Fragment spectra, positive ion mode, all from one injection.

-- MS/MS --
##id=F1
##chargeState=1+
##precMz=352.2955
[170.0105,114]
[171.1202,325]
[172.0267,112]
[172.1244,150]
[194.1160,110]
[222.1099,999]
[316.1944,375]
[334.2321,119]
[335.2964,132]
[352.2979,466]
Ion formula probably C20H38N3O2+. This scan alone may not settle the call. tR 317 s.

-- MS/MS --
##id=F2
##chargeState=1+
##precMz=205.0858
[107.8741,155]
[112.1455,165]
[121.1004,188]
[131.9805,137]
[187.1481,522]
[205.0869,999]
Ion formula probably C12H13O3+. This scan alone may not settle the call. tR 289 s.

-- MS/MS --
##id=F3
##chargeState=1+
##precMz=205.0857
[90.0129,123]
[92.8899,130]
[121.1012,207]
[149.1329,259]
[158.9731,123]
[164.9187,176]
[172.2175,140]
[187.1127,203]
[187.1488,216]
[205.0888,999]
Composition C12H13O3+; not identified further. This scan alone may not settle the call. tR 278 s.

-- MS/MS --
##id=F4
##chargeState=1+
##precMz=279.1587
[95.0852,443] C7H11+
[109.1010,380] C8H13+
[121.1011,228] C9H13+
[123.1169,256] C9H15+
[135.1167,255] C10H15+
[149.0233,292] C8H5O3+
[243.2103,359]
[244.2144,356]
[261.2216,999]
[262.2247,771]
Ion C16H23O4+, likely [M+H]+ of C16H22O4; structure open. tR 270 s.
Chance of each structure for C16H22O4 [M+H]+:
Dibutyl phthalate, CCCCOC(=O)c1ccccc1C(=O)OCCCC: 0.14
Diisobutyl phthalate, CC(C)COC(=O)c1ccccc1C(=O)OCC(C)C: 0.11
MEHP, CCCCC(CC)COC(=O)c1ccccc1C(=O)O: 0.04
Octyl hydrogen phthalate, CCCCCCCCOC(=O)c1ccccc1C(=O)O: 0.03
none of these: 0.68

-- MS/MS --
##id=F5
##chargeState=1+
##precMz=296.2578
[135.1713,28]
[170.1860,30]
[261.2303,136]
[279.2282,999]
Ion formula probably C18H34NO2+. tR 328 s.

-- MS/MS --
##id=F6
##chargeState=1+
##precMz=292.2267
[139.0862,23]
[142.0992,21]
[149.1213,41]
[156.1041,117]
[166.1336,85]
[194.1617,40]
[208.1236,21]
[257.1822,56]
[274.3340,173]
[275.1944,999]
Composition C18H30NO2+; not identified further. Some main peaks are unassigned, so the spectrum may be mixed. tR 293 s.

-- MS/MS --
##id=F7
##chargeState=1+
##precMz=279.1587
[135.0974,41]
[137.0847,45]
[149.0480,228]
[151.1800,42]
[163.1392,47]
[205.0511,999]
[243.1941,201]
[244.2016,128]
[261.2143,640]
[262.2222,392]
Composition C16H23O4+; not identified further. This scan alone may not settle the call. Some main peaks are unassigned, so the spectrum may be mixed. tR 270 s.

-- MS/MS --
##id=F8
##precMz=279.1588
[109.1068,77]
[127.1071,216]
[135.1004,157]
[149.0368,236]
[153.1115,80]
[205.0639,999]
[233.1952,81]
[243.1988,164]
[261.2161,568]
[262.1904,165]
Composition C16H23O4+; not identified further. This scan alone may not settle the call. Some main peaks are unassigned, so the spectrum may be mixed. tR 334 s.

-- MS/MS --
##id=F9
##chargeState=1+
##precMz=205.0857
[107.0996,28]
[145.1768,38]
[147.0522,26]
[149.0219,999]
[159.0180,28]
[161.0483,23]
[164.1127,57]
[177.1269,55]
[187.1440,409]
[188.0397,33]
Composition C12H13O3+; not identified further. This scan alone may not settle the call. tR 279 s.

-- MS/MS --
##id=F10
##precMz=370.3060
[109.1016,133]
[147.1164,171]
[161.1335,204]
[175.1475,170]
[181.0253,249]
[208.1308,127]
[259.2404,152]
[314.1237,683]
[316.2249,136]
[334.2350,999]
Low-mass fragments fit 147.1164 C11H15+, 109.1016 C8H13+. tR 267 s.

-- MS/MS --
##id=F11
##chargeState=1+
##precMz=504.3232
[217.0987,246] C10H18O3P+
[218.1024,53]
[224.0894,88]
[319.1090,59] C17H20O4P+
[353.1885,45] C19H30O4P+
[375.1719,999] C21H28O4P+
[431.2343,718] C25H36O4P+ loss of C4H11N
[447.1699,134]
[448.1736,103]
[487.2972,196] C29H44O4P+ loss of NH3
Ion formula probably C29H47NO4P+. tR 319 s.
Chance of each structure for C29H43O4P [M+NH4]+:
CC(C)(C)c1cc2c(c(C(C)(C)C)c1)OP(=O)(O)Oc1c(cc(C(C)(C)C)cc1C(C)(C)C)C2: 0.47
none of these: 0.53

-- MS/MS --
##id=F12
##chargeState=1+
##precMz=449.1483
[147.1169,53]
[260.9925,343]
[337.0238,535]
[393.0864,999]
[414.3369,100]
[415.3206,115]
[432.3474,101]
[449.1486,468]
Losses from the precursor: C4H8 to 393.0864. Low-mass fragments fit 147.1169 C11H15+. Tentative formulas, best first: C20H25N4O6S+ (score 0.29, explains 68%); C19H31O8P2+ (score 0.24, explains 72%). tR 305 s.

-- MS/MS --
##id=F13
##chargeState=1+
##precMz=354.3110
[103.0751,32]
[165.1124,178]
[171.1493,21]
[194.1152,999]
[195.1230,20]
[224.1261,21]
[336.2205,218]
Ion formula probably C20H40N3O2+. This scan alone may not settle the call. Some main peaks are unassigned, so the spectrum may be mixed. tR 293 s.

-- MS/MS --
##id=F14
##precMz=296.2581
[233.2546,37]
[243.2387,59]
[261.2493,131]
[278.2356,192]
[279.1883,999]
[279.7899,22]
Composition C18H34NO2+; not identified further. This scan alone may not settle the call. Some main peaks are unassigned, so the spectrum may be mixed. tR 305 s.

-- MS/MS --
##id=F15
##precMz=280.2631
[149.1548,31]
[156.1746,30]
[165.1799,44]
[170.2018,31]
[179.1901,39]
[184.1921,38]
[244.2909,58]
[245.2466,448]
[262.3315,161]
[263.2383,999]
Composition C18H34NO+; not identified further. tR 307 s.

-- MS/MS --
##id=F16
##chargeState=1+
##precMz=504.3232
[319.1088,52] C17H20O4P+
[375.1720,999] C21H28O4P+
[431.2345,702] C25H36O4P+ loss of C4H11N
[487.2971,193] C29H44O4P+ loss of NH3
Ion formula probably C29H47NO4P+. tR 337 s.
Chance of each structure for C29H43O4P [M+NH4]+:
CC(C)(C)c1cc2c(c(C(C)(C)C)c1)OP(=O)(O)Oc1c(cc(C(C)(C)C)cc1C(C)(C)C)C2: 0.47
none of these: 0.53

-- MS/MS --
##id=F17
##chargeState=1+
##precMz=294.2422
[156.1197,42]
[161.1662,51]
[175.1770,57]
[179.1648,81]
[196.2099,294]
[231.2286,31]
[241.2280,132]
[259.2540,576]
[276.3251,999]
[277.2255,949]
Composition C18H32NO2+; not identified further. This scan alone may not settle the call. Some main peaks are unassigned, so the spectrum may be mixed. tR 300 s.

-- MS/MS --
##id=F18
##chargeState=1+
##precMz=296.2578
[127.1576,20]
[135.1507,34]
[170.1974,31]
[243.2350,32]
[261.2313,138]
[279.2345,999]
Ion formula probably C18H34NO2+. tR 336 s.

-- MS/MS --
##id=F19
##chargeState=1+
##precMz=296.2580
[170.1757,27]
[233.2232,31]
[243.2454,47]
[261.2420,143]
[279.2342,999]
Composition C18H34NO2+; not identified further. This scan alone may not settle the call. tR 266 s.

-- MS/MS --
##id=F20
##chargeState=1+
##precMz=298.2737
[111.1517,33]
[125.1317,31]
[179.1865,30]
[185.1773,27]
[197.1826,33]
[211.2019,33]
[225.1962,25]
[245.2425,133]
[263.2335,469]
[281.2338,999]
Composition C18H36NO2+; not identified further. tR 298 s.

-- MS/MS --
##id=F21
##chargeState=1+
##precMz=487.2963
[319.1094,189] C17H20O4P+
[375.1721,999] C21H28O4P+
[431.2347,142] C25H36O4P+ loss of C4H8
Tentatively CC(C)(C)c1cc2c(c(C(C)(C)C)c1)OP(=O)(O)Oc1c(cc(C(C)(C)C)cc1C(C)(C)C)C2 (C29H43O4P, [M+H]+). Class: Organic phosphoric acids and derivatives. tR 322 s.
Chance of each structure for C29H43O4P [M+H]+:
CC(C)(C)c1cc2c(c(C(C)(C)C)c1)OP(=O)(O)Oc1c(cc(C(C)(C)C)cc1C(C)(C)C)C2: 0.54
CC(C)(C)c1ccc2c(C(C)(C)C)c1Cc1c(C(C)(C)C)ccc(c1C(C)(C)C)OP(=O)(O)O2: 0.04
COP1(=O)Oc2c(cc(C(C)(C)C)cc2C(C)(C)C)-c2cc(C(C)(C)C)cc(C(C)(C)C)c2O1: 0.04
CC(C)(C)c1cc2c(c(C(C)(C)C)c1)Cc1c(cc(C(C)(C)C)cc1C(C)(C)C)OP(=O)(O)O2: 0.04
none of these: 0.34

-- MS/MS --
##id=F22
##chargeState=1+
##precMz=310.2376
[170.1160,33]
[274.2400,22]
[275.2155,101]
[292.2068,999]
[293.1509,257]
Composition C18H32NO3+; not identified further. This scan alone may not settle the call. Some main peaks are unassigned, so the spectrum may be mixed. tR 264 s.

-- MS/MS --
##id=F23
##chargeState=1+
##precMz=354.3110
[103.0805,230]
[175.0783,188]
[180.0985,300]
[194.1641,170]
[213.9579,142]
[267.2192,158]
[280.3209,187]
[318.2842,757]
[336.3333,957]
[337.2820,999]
Reads as siloxane background ion. This scan alone may not settle the call. tR 315 s.

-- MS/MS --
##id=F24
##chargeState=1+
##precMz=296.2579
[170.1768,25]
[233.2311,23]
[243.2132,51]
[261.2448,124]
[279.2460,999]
Composition C18H34NO2+; not identified further. This scan alone may not settle the call. Some main peaks are unassigned, so the spectrum may be mixed. tR 285 s.

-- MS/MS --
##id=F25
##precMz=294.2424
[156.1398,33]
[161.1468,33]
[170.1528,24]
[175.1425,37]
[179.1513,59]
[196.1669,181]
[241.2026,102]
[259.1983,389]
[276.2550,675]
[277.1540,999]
Composition C18H32NO2+; not identified further. This scan alone may not settle the call. Some main peaks are unassigned, so the spectrum may be mixed. tR 291 s.

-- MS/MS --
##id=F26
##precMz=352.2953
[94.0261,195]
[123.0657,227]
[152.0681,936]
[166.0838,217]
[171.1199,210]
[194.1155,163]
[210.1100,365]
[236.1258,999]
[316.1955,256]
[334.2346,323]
Composition C20H38N3O2+; not identified further. This scan alone may not settle the call. tR 301 s.

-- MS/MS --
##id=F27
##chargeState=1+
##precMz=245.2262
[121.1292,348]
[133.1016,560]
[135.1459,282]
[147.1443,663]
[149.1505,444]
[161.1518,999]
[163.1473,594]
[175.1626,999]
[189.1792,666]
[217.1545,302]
Composition C18H29+; not identified further. May be an in-source fragment. Some main peaks are unassigned, so the spectrum may be mixed. tR 326 s.

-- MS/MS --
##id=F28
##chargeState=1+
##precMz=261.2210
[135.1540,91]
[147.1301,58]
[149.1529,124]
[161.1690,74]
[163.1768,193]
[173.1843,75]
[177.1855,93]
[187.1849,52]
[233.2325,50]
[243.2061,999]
Composition C18H29O+; not identified further. This scan alone may not settle the call. Some main peaks are unassigned, so the spectrum may be mixed. tR 312 s.

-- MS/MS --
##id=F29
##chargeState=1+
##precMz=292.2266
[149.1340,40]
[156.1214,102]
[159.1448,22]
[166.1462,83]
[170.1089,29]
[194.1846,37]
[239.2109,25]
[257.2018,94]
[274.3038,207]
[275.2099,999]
Composition C18H30NO2+; not identified further. This scan alone may not settle the call. Some main peaks are unassigned, so the spectrum may be mixed. tR 280 s.

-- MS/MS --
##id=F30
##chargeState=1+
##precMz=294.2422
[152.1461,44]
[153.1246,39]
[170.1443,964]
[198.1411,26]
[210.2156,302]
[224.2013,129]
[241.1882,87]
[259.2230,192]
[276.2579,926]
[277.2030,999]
Ion formula probably C18H32NO2+. Some main peaks are unassigned, so the spectrum may be mixed. tR 322 s.

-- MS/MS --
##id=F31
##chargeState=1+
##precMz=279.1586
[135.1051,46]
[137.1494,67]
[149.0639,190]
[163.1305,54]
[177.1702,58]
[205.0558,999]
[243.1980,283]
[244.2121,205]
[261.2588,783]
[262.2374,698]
Composition C16H23O4+; not identified further. This scan alone may not settle the call. Some main peaks are unassigned, so the spectrum may be mixed. tR 282 s.

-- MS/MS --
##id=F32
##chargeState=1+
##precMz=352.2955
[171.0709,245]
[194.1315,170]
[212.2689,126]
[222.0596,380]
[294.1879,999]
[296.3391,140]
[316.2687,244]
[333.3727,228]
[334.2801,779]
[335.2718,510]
Ion formula probably C20H38N3O2+. This scan alone may not settle the call. tR 317 s.

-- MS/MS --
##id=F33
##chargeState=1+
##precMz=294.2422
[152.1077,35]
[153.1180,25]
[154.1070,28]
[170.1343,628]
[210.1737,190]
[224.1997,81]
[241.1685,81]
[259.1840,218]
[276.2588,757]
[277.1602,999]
Ion formula probably C18H32NO2+. This scan alone may not settle the call. Some main peaks are unassigned, so the spectrum may be mixed. tR 311 s.

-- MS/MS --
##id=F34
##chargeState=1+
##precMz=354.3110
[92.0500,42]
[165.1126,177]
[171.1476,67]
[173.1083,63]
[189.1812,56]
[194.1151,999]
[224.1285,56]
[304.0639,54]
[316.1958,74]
Ion formula probably C20H40N3O2+. This scan alone may not settle the call. Some main peaks are unassigned, so the spectrum may be mixed. tR 303 s.

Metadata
Source: Homo sapiens
Sample: material: plasma; extract: modified Folch chloroform/methanol; method: LC-MS positive mode, Orbitrap Velos, CSH column
Title: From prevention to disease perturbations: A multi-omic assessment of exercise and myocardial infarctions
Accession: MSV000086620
